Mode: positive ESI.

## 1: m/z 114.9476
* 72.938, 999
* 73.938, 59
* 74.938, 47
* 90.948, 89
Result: Reads as inorganic or metal-containing ion. Estimated probability 0.80.

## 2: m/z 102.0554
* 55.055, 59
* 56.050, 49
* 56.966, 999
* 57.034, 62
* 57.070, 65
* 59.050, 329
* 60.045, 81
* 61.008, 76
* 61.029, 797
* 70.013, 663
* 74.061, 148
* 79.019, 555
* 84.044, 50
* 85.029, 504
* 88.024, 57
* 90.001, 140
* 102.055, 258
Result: Best ion formula, uncertain: C4H8NO2+.

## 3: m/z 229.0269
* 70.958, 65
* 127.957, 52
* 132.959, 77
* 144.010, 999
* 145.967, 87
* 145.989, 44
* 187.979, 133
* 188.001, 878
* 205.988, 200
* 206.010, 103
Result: Probably not a sample metabolite as such: iron adduct ion, FeC7H13N2O3+. Estimated probability 0.79.

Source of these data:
Organism listed for the study: Rattus norvegicus
Acquired on: Thermo Q Exactive HF-X Orbitrap
Method: positive ion mode, reversed phase HSS T3
This injection: material: Rat H9C2 cell line; chromatography: Reversed phase; ACQUITY UPLC HSS T3 (100 x 2.1mm,1.8um)
Dataset: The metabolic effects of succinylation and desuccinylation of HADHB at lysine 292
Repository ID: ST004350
